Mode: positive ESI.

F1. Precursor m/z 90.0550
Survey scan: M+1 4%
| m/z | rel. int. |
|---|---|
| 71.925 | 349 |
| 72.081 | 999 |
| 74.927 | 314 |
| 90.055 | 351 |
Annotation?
Ion formula C3H8NO2+; adduct and structure open. A better scan would help confirm this. Much of the strong signal is not assigned to this ion. RT = 470 s Collision energy 57.

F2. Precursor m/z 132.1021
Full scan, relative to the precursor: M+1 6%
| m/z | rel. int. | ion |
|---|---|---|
| 69.070 | 57 | C5H9+ |
| 77.464 | 23 |  |
| 86.097 | 999 | C5H12N+ |
| 132.102 | 31 | precursor |
Annotation?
Tentatively Isoleucine, CCC(C)C(N)C(=O)O or a related isomer (C6H13NO2, [M+H]+). RT = 470 s Collision energy 57.
Chance of each structure for C6H13NO2 [M+H]+: Isoleucine, CCC(C)C(N)C(=O)O: 0.53 | Leucine, CC(C)CC(N)C(=O)O: 0.09 | Norleucine, CCCCC(N)C(=O)O: 0.03 | other: 0.35

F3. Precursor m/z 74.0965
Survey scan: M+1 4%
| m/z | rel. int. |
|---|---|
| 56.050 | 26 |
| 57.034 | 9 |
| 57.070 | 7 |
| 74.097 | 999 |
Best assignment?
Tentative composition C4H12N+. RT = 472 s Collision energy 57.

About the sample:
Species named by the depositors: Eggerthella lenta
Acquired on: Thermo Q Exactive HF hybrid Orbitrap
Run details: material: Bacterial culture supernatant; chromatography: HILIC; ACQUITY UPLC BEH Amide (150 x 2.1mm,1.7um)
Data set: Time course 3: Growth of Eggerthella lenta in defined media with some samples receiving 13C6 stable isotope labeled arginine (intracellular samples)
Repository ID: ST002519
